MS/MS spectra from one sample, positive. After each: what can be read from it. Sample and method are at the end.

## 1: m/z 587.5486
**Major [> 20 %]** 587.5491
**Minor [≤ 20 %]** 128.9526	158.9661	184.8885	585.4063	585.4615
Composition C36H72N2NaO2+; not identified further. This ion alone may not settle the call. It comes off at 9.9 min.

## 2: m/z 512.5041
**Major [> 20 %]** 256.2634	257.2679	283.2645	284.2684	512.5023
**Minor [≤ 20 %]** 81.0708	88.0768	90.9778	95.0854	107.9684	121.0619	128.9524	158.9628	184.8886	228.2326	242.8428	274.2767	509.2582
Formula candidates: C32H66NO3+ (42% of fragment height). Under C32H66NO3+: peaks explained: 283.2645 C18H35O2+, 256.2634 C16H34NO+, 228.2326 C14H30NO+, 95.0854 C7H11+, 81.0708 C6H9+. It comes off at 10.2 min.

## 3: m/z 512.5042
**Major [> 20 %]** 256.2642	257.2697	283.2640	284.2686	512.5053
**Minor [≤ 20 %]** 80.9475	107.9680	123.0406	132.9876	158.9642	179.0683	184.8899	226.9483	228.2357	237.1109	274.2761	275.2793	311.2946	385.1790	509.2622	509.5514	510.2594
Formula candidates: C32H66NO3+ (43% of fragment height). Top candidate: [M+H]+ of C32H65NO3. Under C32H66NO3+: assigned ions: 311.2946 C20H39O2+, 283.2640 C18H35O2+, 256.2642 C16H34NO+. It comes off at 10.7 min.

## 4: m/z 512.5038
**Major [> 20 %]** 256.2630 [C16H34NO+]	283.2622 [C18H35O2+]	512.5051 [C32H66NO3+ precursor]
**Minor [≤ 20 %]** 80.9458	90.9812	137.0555	158.9647	209.0750	216.9226	237.1127	257.2665	274.2775	284.2631	293.1410	311.2893	509.2613	510.3106
Best ion formula, uncertain: C32H66NO3+. This spectrum alone may not be enough to confirm it. It comes off at 11.3 min.

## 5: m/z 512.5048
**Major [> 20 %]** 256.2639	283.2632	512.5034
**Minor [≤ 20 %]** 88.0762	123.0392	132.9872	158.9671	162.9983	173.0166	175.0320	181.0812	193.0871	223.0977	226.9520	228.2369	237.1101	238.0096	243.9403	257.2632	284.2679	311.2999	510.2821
Formula candidates: C32H66NO3+ (34% of fragment height). It comes off at 11.9 min.

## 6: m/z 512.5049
**Major [> 20 %]** 158.9644	226.9500	256.2634 [C16H34NO+]	283.2637 [C18H35O2+]	512.5043 [C32H66NO3+ precursor]
**Minor [≤ 20 %]** 90.9759	107.9672	121.0621	173.0221	175.0376	209.0792	228.2319 [C14H30NO+]	241.0077	243.9428	257.2661	284.2699	285.2737	311.2921 [C20H39O2+]	509.2660	509.5470	510.3377	510.5551
Best ion formula, uncertain: C32H66NO3+. It comes off at 12.4 min.

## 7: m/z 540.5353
**Major [> 20 %]** 200.9521	256.2640 [C16H34NO+]	283.2616 [C18H35O2+]	284.2936 [C18H38NO+]	311.2944 [C20H39O2+]	540.5361 [C34H70NO3+ precursor]
**Minor [≤ 20 %]** 90.9772	132.9876	226.9502	237.1071	257.2628	267.1228	274.2737 [C16H36NO2+]	282.2803 [C18H36NO+]	284.2673	285.3021	312.2955	537.2428	537.3328	537.5779	538.5249	538.5922
Best ion formula, uncertain: C34H70NO3+. This spectrum alone may not be enough to confirm it. It comes off at 12.7 min.

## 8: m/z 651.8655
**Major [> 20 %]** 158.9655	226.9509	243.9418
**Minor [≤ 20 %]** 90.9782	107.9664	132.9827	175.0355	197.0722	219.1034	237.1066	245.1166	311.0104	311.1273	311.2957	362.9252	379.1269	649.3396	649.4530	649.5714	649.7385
Likely inorganic or metal-containing ion. It comes off at 12.7 min.

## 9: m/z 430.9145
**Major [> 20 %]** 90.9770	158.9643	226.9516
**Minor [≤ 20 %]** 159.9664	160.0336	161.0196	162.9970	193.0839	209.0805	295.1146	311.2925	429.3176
Likely salt cluster ion: C6H6O12Na7+. It comes off at 12.8 min.

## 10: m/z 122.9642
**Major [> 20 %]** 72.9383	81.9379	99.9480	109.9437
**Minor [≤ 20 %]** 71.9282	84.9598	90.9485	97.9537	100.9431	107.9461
Likely inorganic or metal-containing ion. It comes off at 13.3 min.

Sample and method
MS platform: maXis
Run type: standard
Material: standard mix
Method: C18 RP-UHPLC maXis positive
Data set: Peanut powders and RUSF
